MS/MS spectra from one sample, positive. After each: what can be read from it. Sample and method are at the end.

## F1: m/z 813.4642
458.3715/30
457.3686/99 "C30H49O3+"
440.3627/27
439.3570/100 "C30H47O2+"
422.3496/15
421.3484/52 "C30H45O+"
409.3484/14 "C29H45O+"
381.3243/10
331.2653/12
263.2018/12 "C17H27O2+"
245.1885/10
219.1713/14
215.1819/10
201.1625/9
177.0392/10 "C6H9O6+"
163.0583/16
159.0293/16 "C6H7O5+"
141.0185/37 "C6H5O4+"
Annotation: [M+H]+ of C42H68O15; a weak lead is Kudzusaponin SA1, CC1(C)CC2C3=CCC4C5(C)CCC(OC6OC(C(=O)O)C(O)C(O)C6OC6OC(CO)C(O)C(O)C6O)C(C)(CO)C5CCC4(C)C3(C)CCC2(C)C(O)C1O or something close to it. (p = 0.52). Retention 334 s.
Possible structures for C42H68O15 [M+H]+ (probability): Kudzusaponin SA1, CC1(C)CC2C3=CCC4C5(C)CCC(OC6OC(C(=O)O)C(O)C(O)C6OC6OC(CO)C(O)C(O)C6O)C(C)(CO)C5CCC4(C)C3(C)CCC2(C)C(O)C1O, p=0.35; CC1(CO)CCC2(CO)C(O)CC3(C)C(=CCC4C5(C)CCC(OC6OC(C(=O)O)C(O)C(OC7OC(CO)C(O)C(O)C7O)C6O)C(C)(C)C5CCC43C)C2C1, p=0.04; CC1(CO)CC(O)C2(C)CCC3(C)C(=CCC4C5(C)CCC(OC6OC(C(=O)O)C(O)C(O)C6OC6OC(CO)C(O)C(O)C6O)C(C)(CO)C5CCC43C)C2C1, p=0.04; none of these, p=0.57

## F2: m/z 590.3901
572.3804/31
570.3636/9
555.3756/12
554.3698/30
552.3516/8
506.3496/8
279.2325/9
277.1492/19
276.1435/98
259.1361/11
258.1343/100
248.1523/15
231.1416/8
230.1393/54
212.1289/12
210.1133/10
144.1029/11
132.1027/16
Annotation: Losses from the precursor: H2O to 572.3804, 2 H2O to 554.3698. Small ions: 132.1027 C6H14NO2+. Retention 342 s.

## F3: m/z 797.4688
599.3938/12 "C36H55O7+ (C6H14O7 lost)"
442.3761/28
441.3728/82 "C30H49O2+"
424.3661/34
423.3625/100 "C30H47O+"
405.3523/14 "C30H45+"
247.2050/11 "C17H27O+"
233.1897/8 "C16H25O+"
221.1901/12 "C15H25O+"
219.1733/8 "C15H23O+"
217.1951/13 "C16H25+"
215.1785/9 "C16H23+"
203.1794/19 "C15H23+"
177.1637/8 "C13H21+"
177.0390/9 "C6H9O6+"
163.0598/20 "C6H11O5+"
159.0284/17 "C6H7O5+"
141.0184/44 "C6H5O4+"
Annotation: [M+H]+ of C42H68O14; a weak lead is Soyasaponin III, CC1(C)CC(O)C2(C)CCC3(C)C(=CCC4C5(C)CCC(OC6OC(C(=O)O)C(O)C(O)C6OC6OC(CO)C(O)C(O)C6O)C(C)(CO)C5CCC43C)C2C1 or something close to it. Class: Prenol lipids. (p = 0.69). Retention 353 s.
Possible structures for C42H68O14 [M+H]+ (probability): Soyasaponin III, CC1(C)CC(O)C2(C)CCC3(C)C(=CCC4C5(C)CCC(OC6OC(C(=O)O)C(O)C(O)C6OC6OC(CO)C(O)C(O)C6O)C(C)(CO)C5CCC43C)C2C1, p=0.69; CC1(C)CC2C3=CCC4C5(C)CCC(OC6OC(C(=O)O)C(O)C(O)C6OC6OC(CO)C(O)C(O)C6O)C(C)(CO)C5CCC4(C)C3(C)CCC2(C)CC1O, p=0.07; none of these, p=0.24

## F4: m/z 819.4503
819.4502/100 "precursor"
362.0757/4
361.0784/13 "C14H17O11+"
Annotation: Likely formula C42H68O14 ([M+Na]+, ion C42H68NaO14+). Class: Prenol lipids. (p = 0.98). Retention 356 s.
Possible structures for C42H68O14 [M+Na]+ (probability): Soyasaponin III, CC1(C)CC(O)C2(C)CCC3(C)C(=CCC4C5(C)CCC(OC6OC(C(=O)O)C(O)C(O)C6OC6OC(CO)C(O)C(O)C6O)C(C)(CO)C5CCC43C)C2C1, p=0.44; CC1(C)CC2C3=CCC4C5(C)CCC(OC6OC(C(=O)O)C(O)C(O)C6OC6OC(CO)C(O)C(O)C6O)C(C)(CO)C5CCC4(C)C3(C)CCC2(C)CC1O, p=0.06; CC1(C)CCC2(C(=O)O)CCC3(C)C(CCC4C5(C)CCCC(C)(OC6OC(C(=O)O)C(O)C(O)C6OC6OC(CO)C(O)C(O)C6O)C5CCC43C)C2(C)C1, p=0.05; none of these, p=0.45

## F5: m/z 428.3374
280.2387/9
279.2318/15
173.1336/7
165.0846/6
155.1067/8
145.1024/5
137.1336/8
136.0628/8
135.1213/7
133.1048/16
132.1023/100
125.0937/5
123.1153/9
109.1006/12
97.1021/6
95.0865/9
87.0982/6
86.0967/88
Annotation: Candidate ion formulas, none certain: C24H46NO5+ (score 0.72, explains 50%). Assuming C24H46NO5+: fragments: 279.2318 C18H31O2+, 155.1067 C9H15O2+, 132.1023 C6H14NO2+, 109.1006 C8H13+, 97.1021 C7H13+, 86.0967 C5H12N+. Retention 356 s.

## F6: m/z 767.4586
599.3959/12 "C36H55O7+ (C5H12O6 lost)"
442.3780/27
441.3736/77 "C30H49O2+"
424.3668/33
423.3623/100 "C30H47O+"
405.3545/12
247.2055/11 "C17H27O+"
233.1896/9 "C16H25O+"
221.1912/17 "C15H25O+"
217.1956/16 "C16H25+"
215.1788/10 "C16H23+"
203.1797/30 "C15H23+"
189.1647/9 "C14H21+"
177.1634/11 "C13H21+"
175.1483/10 "C13H19+"
163.1476/8 "C12H19+"
159.0284/12 "C6H7O5+"
141.0181/42 "C6H5O4+"
Annotation: [M+H]+ of C41H66O13; probably Soyasaponin IV, CC1(C)CC(O)C2(C)CCC3(C)C(=CCC4C5(C)CCC(OC6OC(C(=O)O)C(O)C(O)C6OC6OCC(O)C(O)C6O)C(C)(CO)C5CCC43C)C2C1 or a near isomer. (p = 0.85). Retention 358 s.
Possible structures for C41H66O13 [M+H]+ (probability): Soyasaponin IV, CC1(C)CC(O)C2(C)CCC3(C)C(=CCC4C5(C)CCC(OC6OC(C(=O)O)C(O)C(O)C6OC6OCC(O)C(O)C6O)C(C)(CO)C5CCC43C)C2C1, p=0.31; CC1(C)CC(O)C2(C)CCC3(C)C(=CCC4C5(C)CCC(OC6OC(C(=O)O)C(O)C(O)C6OC6OC(CO)C(O)C6O)C(C)(CO)C5CCC43C)C2C1, p=0.05; none of these, p=0.64

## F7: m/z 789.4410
789.4411/100 "precursor"
481.3666/4
332.0622/3
331.0645/29
239.0560/3 "C11H11O6+"
184.0715/4
Annotation: Ion formula probably C41H66NaO13+. (p = 0.76). Retention 359 s.

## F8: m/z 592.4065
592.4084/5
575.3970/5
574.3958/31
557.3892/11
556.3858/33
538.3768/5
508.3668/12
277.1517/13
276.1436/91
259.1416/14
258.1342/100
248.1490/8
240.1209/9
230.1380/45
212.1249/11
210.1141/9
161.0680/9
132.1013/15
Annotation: Losses from the precursor: H2O to 574.3958, 2 H2O to 556.3858. Retention 365 s.

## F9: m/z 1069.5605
599.3945/8 "C36H55O7+"
581.3857/5
568.4086/5
567.4041/11
441.3740/5 "C30H49O2+"
425.3696/5
424.3662/31
423.3623/100 "C30H47O+"
406.3545/7
405.3522/22 "C30H45+"
365.3204/6 "C27H41+"
217.1951/9 "C16H25+"
203.1800/7 "C15H23+"
147.0654/8 "C6H11O4+"
145.0494/28 "C6H9O4+"
141.0181/9 "C6H5O4+"
129.0543/7 "C6H9O3+"
127.0387/10 "C6H7O3+"
Annotation: [M+H]+ of C54H84O21; probably Soyasaponin bg, CC1=C(O)C(=O)CC(OC2CC(C)(C)CC3C4=CCC5C6(C)CCC(OC7OC(C(=O)O)C(O)C(O)C7OC7OC(CO)C(O)C(O)C7OC7OC(C)C(O)C(O)C7O)C(C)(CO)C6CCC5(C)C4(C)CCC23C)O1 or a near isomer. (p = 0.72). Retention 366 s.
Possible structures for C54H84O21 [M+H]+ (probability): Soyasaponin bg, CC1=C(O)C(=O)CC(OC2CC(C)(C)CC3C4=CCC5C6(C)CCC(OC7OC(C(=O)O)C(O)C(O)C7OC7OC(CO)C(O)C(O)C7OC7OC(C)C(O)C(O)C7O)C(C)(CO)C6CCC5(C)C4(C)CCC23C)O1, p=0.72; none of these, p=0.28

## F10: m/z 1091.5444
1091.5432/100 "precursor"
508.1330/3
507.1335/12
423.3698/3
145.0512/3
127.0383/2 "C6H7O3+"
Annotation: [M+Na]+ of C54H84O21; probably Soyasaponin bg, CC1=C(O)C(=O)CC(OC2CC(C)(C)CC3C4=CCC5C6(C)CCC(OC7OC(C(=O)O)C(O)C(O)C7OC7OC(CO)C(O)C(O)C7OC7OC(C)C(O)C(O)C7O)C(C)(CO)C6CCC5(C)C4(C)CCC23C)O1 or a near isomer. Class: Prenol lipids. (p = 0.73). Retention 367 s.
Possible structures for C54H84O21 [M+Na]+ (probability): Soyasaponin bg, CC1=C(O)C(=O)CC(OC2CC(C)(C)CC3C4=CCC5C6(C)CCC(OC7OC(C(=O)O)C(O)C(O)C7OC7OC(CO)C(O)C(O)C7OC7OC(C)C(O)C(O)C7O)C(C)(CO)C6CCC5(C)C4(C)CCC23C)O1, p=0.73; none of these, p=0.27

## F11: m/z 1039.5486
599.3940/8 "C36H55O7+"
581.3837/6 "C36H53O6+"
568.4103/6
567.4059/14
441.3723/7 "C30H49O2+"
425.3685/5
424.3660/33
423.3620/100 "C30H47O+"
406.3559/6
405.3520/20 "C30H45+"
365.3205/5 "C27H41+"
217.1943/8 "C16H25+"
203.1798/6 "C15H23+"
147.0650/7 "C6H11O4+"
145.0495/27 "C6H9O4+"
141.0177/7 "C6H5O4+"
129.0551/4 "C6H9O3+"
127.0385/8 "C6H7O3+"
Annotation: [M+H]+ of C53H82O20; probably 3-Rha(1-2)Ara(1-2)GluA-22-DDMP Soyasaponenol B (NMR), CC1=C(O)C(=O)CC(OC2CC(C)(C)CC3C4=CCC5C6(C)CCC(OC7OC(C(=O)O)C(O)C(O)C7OC7OCC(O)C(O)C7OC7OC(C)C(O)C(O)C7O)C(C)(CO)C6CCC5(C)C4(C)CCC23C)O1 or a near isomer. Class: Organooxygen compounds. (p = 0.80). Retention 371 s.
Possible structures for C53H82O20 [M+H]+ (probability): 3-Rha(1-2)Ara(1-2)GluA-22-DDMP Soyasaponenol B (NMR), CC1=C(O)C(=O)CC(OC2CC(C)(C)CC3C4=CCC5C6(C)CCC(OC7OC(C(=O)O)C(O)C(O)C7OC7OCC(O)C(O)C7OC7OC(C)C(O)C(O)C7O)C(C)(CO)C6CCC5(C)C4(C)CCC23C)O1, p=0.80; none of these, p=0.20

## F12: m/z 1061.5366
1061.5333/100 "precursor"
706.1754/4
478.1156/10
477.1210/37
424.3643/5
423.3560/11
301.0863/4 "C20H13O3+"
Annotation: [M+Na]+ of C53H82O20; a weak lead is 3-Rha(1-2)Ara(1-2)GluA-22-DDMP Soyasaponenol B (NMR), CC1=C(O)C(=O)CC(OC2CC(C)(C)CC3C4=CCC5C6(C)CCC(OC7OC(C(=O)O)C(O)C(O)C7OC7OCC(O)C(O)C7OC7OC(C)C(O)C(O)C7O)C(C)(CO)C6CCC5(C)C4(C)CCC23C)O1 or something close to it. Another ion of the same compound would help confirm this. (p = 0.66). Retention 372 s.

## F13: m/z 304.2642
304.2639/100 "precursor"
222.1852/6 "C14H24NO+ (C6H10 lost)"
208.1704/6 "C13H22NO+ (C7H12 lost)"
98.0609/11 "C5H8NO+"
81.0690/5 "C6H9+"
Annotation: Likely formula C20H33NO ([M+H]+, ion C20H34NO+). (p = 0.80). Retention 374 s.
Possible structures for C20H33NO [M+H]+ (probability): C=C1CCCC(C)(C)C1CCC1=CC(=O)N(CC(C)CC)C1, p=0.07; none of these, p=0.93

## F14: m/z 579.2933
425.2928/3
338.2774/7
337.2745/40 "C21H37O3+"
317.0633/5 "C9H18O10P+"
264.2404/5
263.2366/24 "C18H31O+"
245.2273/10 "C18H29+"
161.1305/5
156.0130/4
155.0107/100 "C3H8O5P+"
147.1150/3
137.1322/3
133.1018/5 "C10H13+"
123.1175/4
109.1015/7 "C8H13+"
109.0286/3
98.9844/16 "H4O4P+"
95.0854/6 "C7H11+"
Annotation: Ion formula probably C27H48O11P+. Class: Glycerophospholipids. (p = 0.80). Retention 394 s.

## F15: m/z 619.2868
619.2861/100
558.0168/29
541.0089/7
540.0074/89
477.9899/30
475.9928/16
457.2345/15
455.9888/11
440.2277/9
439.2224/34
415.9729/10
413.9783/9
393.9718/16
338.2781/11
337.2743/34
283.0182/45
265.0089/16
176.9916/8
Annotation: Ion formula C27H49NaO12P+; adduct and structure open. Retention 394 s.

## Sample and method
Source given for the study: food metagenome
Mass spectrometer: maXis
Preparation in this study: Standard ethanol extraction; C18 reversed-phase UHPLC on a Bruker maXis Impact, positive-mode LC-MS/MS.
Material: Nekton recovering supplement for insect eating birds
Method: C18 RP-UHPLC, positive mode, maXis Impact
Extract: ethanol
Project: GFOP - Food - Plate10 complex condiments
